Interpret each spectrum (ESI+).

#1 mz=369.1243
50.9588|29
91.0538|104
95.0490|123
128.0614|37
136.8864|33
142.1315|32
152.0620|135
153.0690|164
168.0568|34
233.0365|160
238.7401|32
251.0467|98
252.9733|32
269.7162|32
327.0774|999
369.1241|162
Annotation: Tentatively diphenyl (4-propan-2-ylphenyl) phosphate, CC(C)c1ccc(OP(=O)(Oc2ccccc2)Oc2ccccc2)cc1 or a related isomer (C21H21O4P, [M+H]+). RT = 7.9 min.
Fragment ions: 91.0538 C7H7+; 95.0490 C6H7O+; 152.0620 C12H8+•; 153.0690 C12H9+; 233.0365 C12H10O3P+ (C9H12O lost); 251.0467 C12H12O4P+ (C9H10 lost); 327.0774 C18H16O4P+ (C3H6 lost); 369.1241 precursor
Ranked candidates for C21H21O4P [M+H]+: 2-Isopropylphenyl diphenyl phosphate, CC(C)c1ccccc1OP(=O)(Oc1ccccc1)Oc1ccccc1 30%; diphenyl (4-propan-2-ylphenyl) phosphate, CC(C)c1ccc(OP(=O)(Oc2ccccc2)Oc2ccccc2)cc1 19%; diphenyl (3-propan-2-ylphenyl) phosphate, CC(C)c1cccc(OP(=O)(Oc2ccccc2)Oc2ccccc2)c1 3%; other 48%

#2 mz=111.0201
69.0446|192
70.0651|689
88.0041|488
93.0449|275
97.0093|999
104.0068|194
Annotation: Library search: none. No formula scored well. RT = 7.9 min

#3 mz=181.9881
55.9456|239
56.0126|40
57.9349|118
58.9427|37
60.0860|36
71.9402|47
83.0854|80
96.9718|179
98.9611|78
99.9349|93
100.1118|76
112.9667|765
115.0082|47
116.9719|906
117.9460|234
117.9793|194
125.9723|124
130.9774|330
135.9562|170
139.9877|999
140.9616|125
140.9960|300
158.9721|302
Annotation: Likely inorganic or metal-containing ion. RT = 8.0 min

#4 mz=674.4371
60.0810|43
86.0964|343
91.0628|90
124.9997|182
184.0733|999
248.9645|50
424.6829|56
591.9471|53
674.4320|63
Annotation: Ion formula probably C35H65NO9P+. Likely class: Glycerophospholipids. RT = 8.1 min.
Fragment ions: 60.0810 C3H10N+; 86.0964 C5H12N+; 124.9997 C2H6O4P+; 184.0733 C5H15NO4P+; 674.4320 precursor

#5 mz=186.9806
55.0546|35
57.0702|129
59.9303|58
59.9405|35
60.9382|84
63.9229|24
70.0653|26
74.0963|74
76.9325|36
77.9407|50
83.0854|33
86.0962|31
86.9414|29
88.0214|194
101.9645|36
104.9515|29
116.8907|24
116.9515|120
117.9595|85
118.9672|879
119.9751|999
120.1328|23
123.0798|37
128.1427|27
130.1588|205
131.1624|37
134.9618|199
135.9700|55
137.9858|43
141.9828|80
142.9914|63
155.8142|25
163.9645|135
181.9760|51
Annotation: Likely inorganic or metal-containing ion. RT = 8.2 min

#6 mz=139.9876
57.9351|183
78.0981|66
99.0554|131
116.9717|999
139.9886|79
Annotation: Likely inorganic or metal-containing ion. This scan alone may not settle the call. RT = 8.2 min

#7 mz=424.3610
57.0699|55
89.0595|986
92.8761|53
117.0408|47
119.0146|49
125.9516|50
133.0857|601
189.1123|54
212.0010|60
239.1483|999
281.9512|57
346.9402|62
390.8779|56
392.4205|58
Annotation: Likely Laureth-5, CCCCCCCCCCCCOCCOCCOCCOCCOCCO or a close isomer (C22H46O6, [M+NH4]+). RT = 8.2 min.
Fragment ions: 57.0699 C4H9+; 189.1123 C9H17O4+; 239.1483 C10H23O6+ (C12H27N lost)
Ranked candidates for C22H46O6 [M+NH4]+: Laureth-5, CCCCCCCCCCCCOCCOCCOCCOCCOCCO 47%; CCCCCCCCCCC(C)OCCOCCOCCOCCOCCO 17%; CCCCCCCCCC(CC)OCCOCCOCCOCCOCCO 9%; CCCCCCCC(CCCC)OCCOCCOCCOCCOCCO 4%; other 23%

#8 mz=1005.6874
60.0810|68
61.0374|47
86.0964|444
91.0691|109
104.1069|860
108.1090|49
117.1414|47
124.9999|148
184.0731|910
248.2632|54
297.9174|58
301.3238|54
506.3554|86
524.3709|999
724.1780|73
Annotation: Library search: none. No formula scored well. Small ions: 104.1069 C5H14NO+, 86.0964 C5H12N+, 60.0810 C3H10N+. Often a marker: 104.1069 (choline); isomers are possible. RT = 8.2 min

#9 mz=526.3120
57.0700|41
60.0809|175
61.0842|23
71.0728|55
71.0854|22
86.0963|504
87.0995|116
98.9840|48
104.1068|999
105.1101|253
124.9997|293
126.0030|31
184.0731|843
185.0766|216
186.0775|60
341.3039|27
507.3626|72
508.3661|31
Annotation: Tentatively the lipid PC 16:0;O (C24H48NO9P, [M+H]+). RT = 8.2 min.
Fragment ions: 57.0700 C4H9+; 60.0809 C3H10N+; 86.0963 C5H12N+; 98.9840 H4O4P+; 104.1068 C5H14NO+; 124.9997 C2H6O4P+; 184.0731 C5H15NO4P+

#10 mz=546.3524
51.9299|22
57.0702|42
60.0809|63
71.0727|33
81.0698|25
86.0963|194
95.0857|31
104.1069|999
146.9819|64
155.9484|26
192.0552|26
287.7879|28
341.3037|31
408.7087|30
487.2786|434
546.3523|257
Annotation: Likely formula C26H54NO7P ([M+Na]+, ion C26H54NNaO7P+). Likely class: Glycerophospholipids. RT = 8.2 min.
Fragment ions: 57.0702 C4H9+; 60.0809 C3H10N+; 86.0963 C5H12N+; 104.1069 C5H14NO+; 146.9819 C2H5NaO4P+; 487.2786 C23H45NaO7P+ (C3H9N lost); 546.3523 precursor

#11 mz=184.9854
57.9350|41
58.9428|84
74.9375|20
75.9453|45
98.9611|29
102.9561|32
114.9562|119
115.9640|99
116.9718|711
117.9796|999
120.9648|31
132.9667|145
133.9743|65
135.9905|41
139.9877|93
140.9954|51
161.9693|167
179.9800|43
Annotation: Likely inorganic or metal-containing ion. RT = 8.2 min

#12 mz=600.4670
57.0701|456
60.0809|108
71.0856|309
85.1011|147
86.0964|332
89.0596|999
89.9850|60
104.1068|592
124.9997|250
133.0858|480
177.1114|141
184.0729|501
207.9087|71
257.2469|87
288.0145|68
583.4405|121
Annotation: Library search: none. No formula scored well. Neutral losses: NH3 to 583.4405. Small ions: 133.0858 C6H13O3+, 104.1068 C5H14NO+, 89.0596 C4H9O2+, 86.0964 C5H12N+, 85.1011 C6H13+, 71.0856 C5H11+, 60.0809 C3H10N+, 57.0701 C4H9+. Often a marker: 133.0858 (polyethylene glycol unit), 104.1068 (choline), 89.0596 (polyethylene glycol unit); isomers are possible. RT = 8.3 min

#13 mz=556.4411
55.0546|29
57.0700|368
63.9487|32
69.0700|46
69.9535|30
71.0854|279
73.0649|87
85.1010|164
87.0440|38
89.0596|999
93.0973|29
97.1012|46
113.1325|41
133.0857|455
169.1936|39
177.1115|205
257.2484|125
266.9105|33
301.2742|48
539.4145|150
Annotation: Likely Octaethylene glycol monododecyl ether, CCCCCCCCCCCCOCCOCCOCCOCCOCCOCCOCCOCCO or a close isomer (C28H58O9, [M+NH4]+). RT = 8.3 min.
Fragment ions: 57.0700 C4H9+; 69.0700 C5H9+; 71.0854 C5H11+; 73.0649 C4H9O+; 85.1010 C6H13+; 89.0596 C4H9O2+; 97.1012 C7H13+; 113.1325 C8H17+; 133.0857 C6H13O3+; 177.1115 C8H17O4+; 301.2742 C18H37O3+; 539.4145 C28H59O9+ (NH3 lost)
Ranked candidates for C28H58O9 [M+NH4]+: Octaethylene glycol monododecyl ether, CCCCCCCCCCCCOCCOCCOCCOCCOCCOCCOCCOCCO 73%; other 27%

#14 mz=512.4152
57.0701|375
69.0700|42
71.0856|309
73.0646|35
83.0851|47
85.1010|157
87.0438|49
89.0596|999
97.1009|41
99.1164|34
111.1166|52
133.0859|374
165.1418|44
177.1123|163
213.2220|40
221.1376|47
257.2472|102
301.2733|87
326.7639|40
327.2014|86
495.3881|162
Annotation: Tentatively Dodecylheptaglycol, CCCCCCCCCCCCOCCOCCOCCOCCOCCOCCOCCO or a related isomer (C26H54O8, [M+NH4]+). RT = 8.3 min.
Fragment ions: 57.0701 C4H9+; 69.0700 C5H9+; 71.0856 C5H11+; 83.0851 C6H11+; 85.1010 C6H13+; 87.0438 C4H7O2+; 89.0596 C4H9O2+; 97.1009 C7H13+; 111.1166 C8H15+; 133.0859 C6H13O3+; 177.1123 C8H17O4+; 221.1376 C10H21O5+; 257.2472 C16H33O2+; 327.2014 C14H31O8+ (C12H27N lost); 495.3881 C26H55O8+ (NH3 lost)
Ranked candidates for C26H54O8 [M+NH4]+: Dodecylheptaglycol, CCCCCCCCCCCCOCCOCCOCCOCCOCCOCCOCCO 53%; other 47%

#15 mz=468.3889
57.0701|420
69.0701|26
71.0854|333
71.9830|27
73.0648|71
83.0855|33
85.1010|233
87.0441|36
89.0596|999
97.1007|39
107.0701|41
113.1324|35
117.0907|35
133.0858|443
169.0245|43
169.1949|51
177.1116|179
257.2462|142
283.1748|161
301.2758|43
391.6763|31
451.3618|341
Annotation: Tentatively Hexaethylene glycol monododecyl ether, CCCCCCCCCCCCOCCOCCOCCOCCOCCOCCO or a related isomer (C24H50O7, [M+NH4]+). Likely class: Organooxygen compounds. RT = 8.3 min.
Fragment ions: 57.0701 C4H9+; 71.0854 C5H11+; 73.0648 C4H9O+; 85.1010 C6H13+; 107.0701 C4H11O3+; 169.1949 C12H25+; 283.1748 C12H27O7+ (C12H27N lost); 451.3618 C24H51O7+ (NH3 lost)
Ranked candidates for C24H50O7 [M+NH4]+: Hexaethylene glycol monododecyl ether, CCCCCCCCCCCCOCCOCCOCCOCCOCCOCCO 57%; other 43%

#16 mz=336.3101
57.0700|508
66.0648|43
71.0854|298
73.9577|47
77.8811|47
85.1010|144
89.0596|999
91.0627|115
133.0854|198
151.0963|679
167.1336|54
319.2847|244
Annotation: Likely Triethylene Glycol Monododecyl Ether, CCCCCCCCCCCCOCCOCCOCCO or a close isomer (C18H38O4, [M+NH4]+). RT = 8.3 min.
Fragment ions: 57.0700 C4H9+; 71.0854 C5H11+; 85.1010 C6H13+; 151.0963 C6H15O4+ (C12H27N lost); 319.2847 C18H39O4+ (NH3 lost)
Ranked candidates for C18H38O4 [M+NH4]+: Triethylene Glycol Monododecyl Ether, CCCCCCCCCCCCOCCOCCOCCO 78%; 2-[2-[2-(10-methylundecoxy)ethoxy]ethoxy]ethanol, CC(C)CCCCCCCCCOCCOCCOCCO 3%; other 19%

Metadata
Organism: Mus musculus
MS platform: Q Exactive
Material: cecum
Genotype: wild type
Extract: 70% methanol
Title: BAAT knockout mouse metabolome
